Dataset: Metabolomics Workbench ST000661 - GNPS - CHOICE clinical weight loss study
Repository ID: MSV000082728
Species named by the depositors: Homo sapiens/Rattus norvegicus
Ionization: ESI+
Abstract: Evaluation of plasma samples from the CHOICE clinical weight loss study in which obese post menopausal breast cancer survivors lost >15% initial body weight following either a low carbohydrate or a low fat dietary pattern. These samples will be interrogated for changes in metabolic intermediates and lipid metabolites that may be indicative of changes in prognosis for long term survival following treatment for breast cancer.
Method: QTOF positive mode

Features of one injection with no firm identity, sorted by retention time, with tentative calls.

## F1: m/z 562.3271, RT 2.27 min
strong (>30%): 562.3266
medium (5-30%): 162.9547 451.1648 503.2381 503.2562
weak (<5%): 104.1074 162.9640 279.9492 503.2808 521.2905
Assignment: Precursor loses C3H9N to 503.2562. Small ions: 104.1074 C5H14NO+.

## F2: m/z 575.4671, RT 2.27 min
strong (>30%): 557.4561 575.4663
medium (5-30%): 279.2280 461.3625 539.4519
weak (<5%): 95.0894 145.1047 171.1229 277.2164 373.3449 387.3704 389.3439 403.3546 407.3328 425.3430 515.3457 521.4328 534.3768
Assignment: Likely formula C36H62O5 ([M+H]+, ion C36H63O5+). A better scan would help confirm this.
Peaks: 277.2164 = C18H29O2+; 389.3439 = C26H45O2+; 461.3625 = C29H49O4+; 557.4561 = C36H61O4+; 575.4663 = C36H63O5+ (precursor)

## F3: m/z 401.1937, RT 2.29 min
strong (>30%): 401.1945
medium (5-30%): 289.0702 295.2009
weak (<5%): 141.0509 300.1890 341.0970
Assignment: Ion formula probably C21H30NaO6+.

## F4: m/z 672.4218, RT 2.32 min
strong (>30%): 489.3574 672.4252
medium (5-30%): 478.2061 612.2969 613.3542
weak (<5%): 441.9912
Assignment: Ion formula probably C33H64NNaO9P+. A better scan would help confirm this.

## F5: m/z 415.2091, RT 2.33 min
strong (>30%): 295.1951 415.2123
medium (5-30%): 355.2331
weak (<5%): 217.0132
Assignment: Ion formula probably C22H32NaO6+. Another ion of the same compound would help confirm this.

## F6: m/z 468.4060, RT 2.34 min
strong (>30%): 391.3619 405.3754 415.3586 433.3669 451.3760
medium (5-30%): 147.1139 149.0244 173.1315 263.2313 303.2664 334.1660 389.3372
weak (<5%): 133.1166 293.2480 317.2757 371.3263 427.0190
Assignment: Ion formula probably C28H54NO4+. A better scan would help confirm this.
Peaks: 405.3754 = C27H49O2+; 415.3586 = C28H47O2+; 433.3669 = C28H49O3+

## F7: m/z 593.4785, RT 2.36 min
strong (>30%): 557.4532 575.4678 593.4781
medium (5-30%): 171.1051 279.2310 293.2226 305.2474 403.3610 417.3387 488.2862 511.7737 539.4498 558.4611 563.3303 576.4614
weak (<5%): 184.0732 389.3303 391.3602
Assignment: Likely formula C36H64O6 ([M+H]+, ion C36H65O6+).

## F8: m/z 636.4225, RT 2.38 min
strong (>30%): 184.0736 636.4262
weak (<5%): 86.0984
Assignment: Ion formula probably C32H63NO9P+. Likely class: Glycerophospholipids. A better scan would help confirm this.
Peaks: 184.0736 = C5H15NO4P+; 636.4262 = C32H63NO9P+ (precursor)

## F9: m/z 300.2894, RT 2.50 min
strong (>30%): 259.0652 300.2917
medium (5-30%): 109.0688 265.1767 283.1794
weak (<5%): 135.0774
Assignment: The ion is C18H38NO2+. Much of the strong signal is not assigned to this ion.

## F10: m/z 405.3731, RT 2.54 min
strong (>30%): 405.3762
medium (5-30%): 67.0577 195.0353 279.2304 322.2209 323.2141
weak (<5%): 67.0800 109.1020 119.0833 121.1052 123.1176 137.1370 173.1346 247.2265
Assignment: Small ions: 123.1176 C9H15+, 109.1020 C8H13+.

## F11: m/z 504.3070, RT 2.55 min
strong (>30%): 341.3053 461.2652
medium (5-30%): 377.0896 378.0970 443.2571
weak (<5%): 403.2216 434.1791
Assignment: Tentative formulas, best first: C27H42N3O6+ (68% of fragment height).

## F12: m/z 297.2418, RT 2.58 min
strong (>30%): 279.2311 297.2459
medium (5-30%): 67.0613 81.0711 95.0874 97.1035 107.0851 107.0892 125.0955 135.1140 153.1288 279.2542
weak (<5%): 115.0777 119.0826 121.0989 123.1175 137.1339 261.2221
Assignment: Precursor loses H2O to 279.2311. Small ions: 107.0851 C8H11+.

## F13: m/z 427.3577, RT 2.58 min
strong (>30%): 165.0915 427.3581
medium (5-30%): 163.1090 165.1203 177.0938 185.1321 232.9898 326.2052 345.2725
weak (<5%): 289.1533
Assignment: Ion formula probably C29H47O2+.
Structure candidates for C29H46O2 [M+H]+, most likely first: CC(C)=CCCC(C)=CCCC(C)CCCC1(C)CCc2c(C)c(O)c(C)c(C)c2O1: 16%; Cc1c(C)c2c(c(C)c1O)CCC(C)(CCCC(C)CC=CC(C)C=CCC(C)C)O2: 9%; other: 75%
Peaks: 165.0915 = C10H13O2+; 185.1321 = C14H17+; 427.3581 = C29H47O2+ (precursor)

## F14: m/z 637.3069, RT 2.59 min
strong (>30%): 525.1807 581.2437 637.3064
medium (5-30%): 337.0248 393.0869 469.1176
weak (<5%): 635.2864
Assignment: Ion formula probably C33H51O8P2+. Another ion of the same compound would help confirm this.
Peaks: 337.0248 = C11H15O8P2+; 393.0869 = C15H23O8P2+; 469.1176 = C21H27O8P2+; 525.1807 = C25H35O8P2+; 581.2437 = C29H43O8P2+; 637.3064 = C33H51O8P2+ (precursor)

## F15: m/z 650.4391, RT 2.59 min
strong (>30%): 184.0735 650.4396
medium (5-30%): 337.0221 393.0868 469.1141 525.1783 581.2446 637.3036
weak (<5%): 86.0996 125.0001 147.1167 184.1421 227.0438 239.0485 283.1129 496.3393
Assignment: Ion formula probably C33H65NO9P+.

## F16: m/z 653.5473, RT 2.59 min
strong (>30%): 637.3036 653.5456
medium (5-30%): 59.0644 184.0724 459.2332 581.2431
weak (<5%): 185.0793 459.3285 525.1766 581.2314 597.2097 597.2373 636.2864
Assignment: The ion is C38H73N2O6+. Another ion of the same compound would help confirm this.

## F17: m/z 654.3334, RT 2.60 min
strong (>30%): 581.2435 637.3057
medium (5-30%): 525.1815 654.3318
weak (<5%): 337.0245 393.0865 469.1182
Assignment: [M+NH4]+ of C33H50O8P2; best candidate, uncertain: CC(C)(C)c1ccc(OP2(=O)OCC3(CO2)COP(=O)(Oc2ccc(C(C)(C)C)cc2C(C)(C)C)OC3)c(C(C)(C)C)c1.
Structure candidates for C33H50O8P2 [M+NH4]+, most likely first: CC(C)(C)c1ccc(OP2(=O)OCC3(CO2)COP(=O)(Oc2ccc(C(C)(C)C)cc2C(C)(C)C)OC3)c(C(C)(C)C)c1: 63%; other: 37%
Peaks: 337.0245 = C11H15O8P2+; 393.0865 = C15H23O8P2+; 525.1815 = C25H35O8P2+; 581.2435 = C29H43O8P2+; 637.3057 = C33H51O8P2+; 654.3318 = C33H54NO8P2+ (precursor)

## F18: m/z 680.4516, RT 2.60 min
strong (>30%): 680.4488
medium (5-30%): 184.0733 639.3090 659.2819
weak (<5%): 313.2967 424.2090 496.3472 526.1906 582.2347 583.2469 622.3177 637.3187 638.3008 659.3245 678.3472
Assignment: Ion formula probably C34H67NO10P+.

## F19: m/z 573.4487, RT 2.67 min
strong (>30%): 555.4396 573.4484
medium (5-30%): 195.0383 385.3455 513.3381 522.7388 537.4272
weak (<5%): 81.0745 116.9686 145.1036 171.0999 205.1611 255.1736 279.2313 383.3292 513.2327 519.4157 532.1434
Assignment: Precursor loses H2O to 555.4396, 2 H2O to 537.4272.

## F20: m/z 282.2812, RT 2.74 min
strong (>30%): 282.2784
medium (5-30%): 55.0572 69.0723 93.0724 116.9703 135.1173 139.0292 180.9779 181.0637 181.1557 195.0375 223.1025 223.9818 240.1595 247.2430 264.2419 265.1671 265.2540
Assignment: The ion is C18H36NO+. A better scan would help confirm this.

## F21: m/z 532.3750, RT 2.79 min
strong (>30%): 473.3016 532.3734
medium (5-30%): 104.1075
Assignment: Probably PC O-18:0, C26H56NO6P, as [M+Na]+.
Peaks: 104.1075 = C5H14NO+; 473.3016 = C23H47NaO6P+; 532.3734 = C26H56NNaO6P+ (precursor)

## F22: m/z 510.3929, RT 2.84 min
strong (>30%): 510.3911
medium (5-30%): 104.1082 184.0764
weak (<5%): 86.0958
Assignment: The ion is C26H57NO6P+. A better scan would help confirm this.
Peaks: 86.0958 = C5H12N+; 104.1082 = C5H14NO+; 510.3911 = C26H57NO6P+ (precursor)

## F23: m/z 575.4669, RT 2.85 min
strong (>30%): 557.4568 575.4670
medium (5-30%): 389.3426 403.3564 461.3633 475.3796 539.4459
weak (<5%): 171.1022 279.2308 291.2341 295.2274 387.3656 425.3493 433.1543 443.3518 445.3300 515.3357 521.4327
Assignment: Ion formula probably C36H63O5+. A better scan would help confirm this.
Peaks: 291.2341 = C19H31O2+; 295.2274 = C18H31O3+; 389.3426 = C26H45O2+; 403.3564 = C27H47O2+; 461.3633 = C29H49O4+; 475.3796 = C30H51O4+; 539.4459 = C36H59O3+; 557.4568 = C36H61O4+; 575.4670 = C36H63O5+ (precursor)

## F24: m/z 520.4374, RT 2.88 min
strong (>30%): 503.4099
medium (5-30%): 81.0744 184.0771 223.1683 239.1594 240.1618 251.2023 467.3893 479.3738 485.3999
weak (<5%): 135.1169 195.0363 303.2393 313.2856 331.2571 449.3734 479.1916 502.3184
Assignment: Precursor loses NH3 to 503.4099, H2O + NH3 to 485.3999. Tentative formulas, best first: C32H58NO4+ (46% of fragment height). If right, neutral C32H54O4, [M+NH4]+. Under C32H58NO4+: peaks explained: 503.4099 C32H55O4+, 485.3999 C32H53O3+, 467.3893 C32H51O2+, 251.2023 C16H27O2+, 184.0771 C12H10NO+.

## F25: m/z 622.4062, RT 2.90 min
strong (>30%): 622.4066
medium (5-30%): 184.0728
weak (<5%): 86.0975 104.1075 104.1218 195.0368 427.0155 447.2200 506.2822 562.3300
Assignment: Ion formula probably C31H61NO9P+. A better scan would help confirm this.
Peaks: 86.0975 = C5H12N+; 104.1075 = C5H14NO+; 184.0728 = C9H12O4+•; 622.4066 = C31H61NO9P+ (precursor)
